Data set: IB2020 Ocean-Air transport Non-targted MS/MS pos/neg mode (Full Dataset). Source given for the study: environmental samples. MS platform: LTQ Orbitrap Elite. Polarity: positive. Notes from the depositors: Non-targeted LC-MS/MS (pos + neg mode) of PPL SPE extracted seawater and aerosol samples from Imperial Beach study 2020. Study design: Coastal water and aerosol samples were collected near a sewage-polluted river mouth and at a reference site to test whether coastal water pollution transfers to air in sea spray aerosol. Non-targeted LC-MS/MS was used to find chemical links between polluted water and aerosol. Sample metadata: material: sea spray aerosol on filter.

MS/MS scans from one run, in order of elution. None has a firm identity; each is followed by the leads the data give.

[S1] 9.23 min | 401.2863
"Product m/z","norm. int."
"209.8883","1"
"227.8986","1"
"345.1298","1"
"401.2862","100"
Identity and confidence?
Composition C20H42NaO6+; not identified further. Another ion of the same compound would help confirm this.

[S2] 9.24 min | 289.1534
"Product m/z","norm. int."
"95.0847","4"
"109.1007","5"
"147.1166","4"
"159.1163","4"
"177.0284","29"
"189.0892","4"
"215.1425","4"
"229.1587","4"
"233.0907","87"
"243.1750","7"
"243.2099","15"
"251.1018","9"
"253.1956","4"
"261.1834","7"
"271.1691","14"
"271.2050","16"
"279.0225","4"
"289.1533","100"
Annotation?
Likely Tributyl phosphate, CCCCOP(=O)(OCCCC)OCCCC or a close isomer (C12H27O4P, [M+Na]+). (p = 0.75).
Peak formulas, by exact mass: m/z 289.1533 C12H27NaO4P+ (precursor); m/z 233.0907 C8H19NaO4P+; m/z 177.0284 C4H11NaO4P+; m/z 147.1166 C11H15+; m/z 109.1007 C8H13+; m/z 95.0847 C7H11+
Ranked candidates for C12H27O4P [M+Na]+: Tributyl phosphate, CCCCOP(=O)(OCCCC)OCCCC: 0.48; Triisobutyl phosphate, CC(C)COP(=O)(OCC(C)C)OCC(C)C: 0.12; something else: 0.40

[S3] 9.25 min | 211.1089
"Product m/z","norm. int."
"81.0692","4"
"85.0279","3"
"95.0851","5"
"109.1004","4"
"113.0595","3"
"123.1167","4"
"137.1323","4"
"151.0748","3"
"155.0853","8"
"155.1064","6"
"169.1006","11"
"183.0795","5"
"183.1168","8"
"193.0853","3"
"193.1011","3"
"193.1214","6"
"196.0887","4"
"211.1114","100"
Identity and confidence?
Small ions: 169.1006 C13H13+, 155.1064 C9H15O2+, 155.0853 C12H11+, 151.0748 C9H11O2+, 123.1167 C9H15+, 113.0595 C6H9O2+, 109.1004 C8H13+, 95.0851 C7H11+, 85.0279 C4H5O2+, 81.0692 C6H9+.

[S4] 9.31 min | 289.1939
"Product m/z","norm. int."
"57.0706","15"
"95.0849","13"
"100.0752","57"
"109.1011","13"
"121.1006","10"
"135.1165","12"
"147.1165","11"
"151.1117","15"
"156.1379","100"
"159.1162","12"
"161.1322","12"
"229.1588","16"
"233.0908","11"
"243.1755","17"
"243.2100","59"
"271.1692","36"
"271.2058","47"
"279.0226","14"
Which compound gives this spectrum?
Small ions: 161.1322 C12H17+, 159.1162 C12H15+, 156.1379 C9H18NO+, 147.1165 C11H15+, 135.1165 C10H15+, 121.1006 C9H13+, 109.1011 C8H13+, 100.0752 C5H10NO+, 95.0849 C7H11+.

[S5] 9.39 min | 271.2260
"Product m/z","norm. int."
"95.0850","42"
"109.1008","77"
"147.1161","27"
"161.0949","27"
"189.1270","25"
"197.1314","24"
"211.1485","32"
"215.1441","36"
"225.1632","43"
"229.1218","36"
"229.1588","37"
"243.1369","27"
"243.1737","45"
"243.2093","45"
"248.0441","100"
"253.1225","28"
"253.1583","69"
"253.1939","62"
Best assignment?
Ion formula probably C16H31O3+. This scan alone may not settle the call.

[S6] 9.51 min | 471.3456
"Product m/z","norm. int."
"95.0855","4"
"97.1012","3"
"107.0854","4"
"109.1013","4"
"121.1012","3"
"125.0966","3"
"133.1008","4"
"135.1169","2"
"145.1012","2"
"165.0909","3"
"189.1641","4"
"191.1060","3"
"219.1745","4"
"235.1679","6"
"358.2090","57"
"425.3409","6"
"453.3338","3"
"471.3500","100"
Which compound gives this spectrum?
Precursor loses CH2O2 to 425.3409. Small ions: 165.0909 C10H13O2+, 133.1008 C10H13+, 121.1012 C9H13+, 107.0854 C8H11+, 95.0855 C7H11+.

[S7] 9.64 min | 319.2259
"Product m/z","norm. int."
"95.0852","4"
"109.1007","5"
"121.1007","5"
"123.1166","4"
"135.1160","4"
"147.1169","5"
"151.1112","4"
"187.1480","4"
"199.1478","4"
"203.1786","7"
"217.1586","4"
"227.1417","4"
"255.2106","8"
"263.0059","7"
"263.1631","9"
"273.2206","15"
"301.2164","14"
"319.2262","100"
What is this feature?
Ion C20H31O3+, likely [M+H]+ of C20H30O3; structure open. (p = 0.86).
Peak formulas, by exact mass: m/z 319.2262 C20H31O3+ (precursor); m/z 273.2206 C19H29O+; m/z 263.1631 C16H23O3+; m/z 255.2106 C19H27+; m/z 217.1586 C15H21O+; m/z 203.1786 C15H23+; m/z 199.1478 C15H19+; m/z 187.1480 C14H19+; m/z 151.1112 C10H15O+; m/z 147.1169 C11H15+; m/z 135.1160 C10H15+; m/z 123.1166 C9H15+; m/z 121.1007 C9H13+; m/z 109.1007 C8H13+; m/z 95.0852 C7H11+
Ranked candidates for C20H30O3 [M+H]+: Steviol, C=C1CC23CCC4C(C)(C(=O)O)CCCC4(C)C2CCC1(O)C3: 0.48; Isosteviol, CC12CCC3C(CCC4C(C)(C(=O)O)CCCC34C)(CC1=O)C2: 0.22; something else: 0.30

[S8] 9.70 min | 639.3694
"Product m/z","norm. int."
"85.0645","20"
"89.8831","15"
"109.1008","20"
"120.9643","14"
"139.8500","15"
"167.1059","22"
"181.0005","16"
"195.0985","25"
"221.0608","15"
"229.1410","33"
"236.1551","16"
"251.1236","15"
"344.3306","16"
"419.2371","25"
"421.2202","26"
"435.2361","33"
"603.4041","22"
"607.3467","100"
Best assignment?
Composition C32H56NaO11+; not identified further. This scan alone may not settle the call.

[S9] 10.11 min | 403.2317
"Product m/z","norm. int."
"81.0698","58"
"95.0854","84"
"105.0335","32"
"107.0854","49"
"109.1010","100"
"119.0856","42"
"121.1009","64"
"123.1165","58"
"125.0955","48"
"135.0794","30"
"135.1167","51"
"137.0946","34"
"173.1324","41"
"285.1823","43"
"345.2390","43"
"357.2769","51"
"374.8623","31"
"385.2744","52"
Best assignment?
Ion formula probably C20H35O8+. (p = 0.55).
Peak formulas, by exact mass: m/z 173.1324 C13H17+; m/z 135.1167 C10H15+; m/z 135.0794 C9H11O+; m/z 125.0955 C8H13O+; m/z 123.1165 C9H15+; m/z 121.1009 C9H13+; m/z 119.0856 C9H11+; m/z 109.1010 C8H13+; m/z 107.0854 C8H11+; m/z 105.0335 C7H5O+; m/z 95.0854 C7H11+; m/z 81.0698 C6H9+

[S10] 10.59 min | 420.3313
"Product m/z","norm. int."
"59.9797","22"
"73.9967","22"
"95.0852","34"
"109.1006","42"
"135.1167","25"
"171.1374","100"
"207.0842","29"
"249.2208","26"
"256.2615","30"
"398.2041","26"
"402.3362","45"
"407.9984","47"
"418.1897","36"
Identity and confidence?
Composition C22H46NO6+; not identified further. This scan alone may not settle the call.

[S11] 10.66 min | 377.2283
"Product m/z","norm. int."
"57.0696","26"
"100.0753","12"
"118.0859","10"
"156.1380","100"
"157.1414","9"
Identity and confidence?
Small ions: 156.1380 C9H18NO+, 118.0859 C5H12NO2+, 100.0753 C5H10NO+, 57.0696 C4H9+. Candidate ion formulas, none certain: C17H33N2O7+ (score 0.19, explains 84%); C18H37N2O2S2+ (score 0.09, explains 84%).

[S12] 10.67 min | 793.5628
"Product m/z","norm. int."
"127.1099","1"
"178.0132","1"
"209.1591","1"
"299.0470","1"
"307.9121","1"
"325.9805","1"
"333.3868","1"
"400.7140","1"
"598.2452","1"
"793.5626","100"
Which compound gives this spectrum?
Ion formula probably C40H82NaO13+. Another ion of the same compound would help confirm this.

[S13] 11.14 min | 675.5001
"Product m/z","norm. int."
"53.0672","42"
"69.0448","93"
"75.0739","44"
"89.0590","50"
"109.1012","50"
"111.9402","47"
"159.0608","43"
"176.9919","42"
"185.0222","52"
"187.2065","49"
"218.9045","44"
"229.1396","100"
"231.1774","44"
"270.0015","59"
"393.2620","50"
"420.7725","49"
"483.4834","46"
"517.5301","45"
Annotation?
Composition C35H72NaO10+; not identified further. Another ion of the same compound would help confirm this.

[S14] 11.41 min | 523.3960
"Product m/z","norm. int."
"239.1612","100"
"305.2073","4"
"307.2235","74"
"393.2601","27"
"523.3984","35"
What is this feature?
Ion formula probably C29H56NaO6+. (p = 0.66).
Peak formulas, by exact mass: m/z 523.3984 C29H56NaO6+ (precursor); m/z 393.2601 C21H38NaO5+; m/z 307.2235 C17H32NaO3+; m/z 239.1612 C12H24NaO3+

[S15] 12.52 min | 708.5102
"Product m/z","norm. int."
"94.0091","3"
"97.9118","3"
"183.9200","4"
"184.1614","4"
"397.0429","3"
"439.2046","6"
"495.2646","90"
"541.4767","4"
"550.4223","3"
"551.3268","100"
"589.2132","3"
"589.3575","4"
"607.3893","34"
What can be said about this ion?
Candidate ion formulas, none certain: C44H71NO4P+ (score 0.22, explains 63%).

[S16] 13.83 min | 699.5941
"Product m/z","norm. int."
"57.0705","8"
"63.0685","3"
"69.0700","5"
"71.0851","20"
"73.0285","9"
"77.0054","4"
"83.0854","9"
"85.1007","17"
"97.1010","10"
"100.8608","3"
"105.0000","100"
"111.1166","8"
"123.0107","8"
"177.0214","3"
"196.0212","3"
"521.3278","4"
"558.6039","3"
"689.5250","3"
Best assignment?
Ion C42H83O5S+, likely [M+H]+ of C42H82O5S; structure open. (p = 0.85).
Peak formulas, by exact mass: m/z 123.0107 C3H7O3S+; m/z 111.1166 C8H15+; m/z 105.0000 C3H5O2S+; m/z 97.1010 C7H13+; m/z 85.1007 C6H13+; m/z 83.0854 C6H11+; m/z 77.0054 C2H5OS+; m/z 73.0285 C3H5O2+; m/z 71.0851 C5H11+; m/z 69.0700 C5H9+; m/z 57.0705 C4H9+
Ranked candidates for C42H82O5S [M+H]+: octadecyl 3-(3-octadecoxy-3-oxopropyl)sulfinylpropanoate, CCCCCCCCCCCCCCCCCCOC(=O)CCS(=O)CCC(=O)OCCCCCCCCCCCCCCCCCC: 0.30; CC(C)CCCCCCCCCCCCCCCOC(=O)CC[S+]([O-])CCC(=O)OCCCCCCCCCCCCCCCC(C)C (in silico): 0.03; something else: 0.67

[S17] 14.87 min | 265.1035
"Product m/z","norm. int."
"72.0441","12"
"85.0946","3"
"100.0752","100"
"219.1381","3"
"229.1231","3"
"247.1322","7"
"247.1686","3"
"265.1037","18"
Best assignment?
Small ions: 100.0752 C5H10NO+, 72.0441 C3H6NO+.
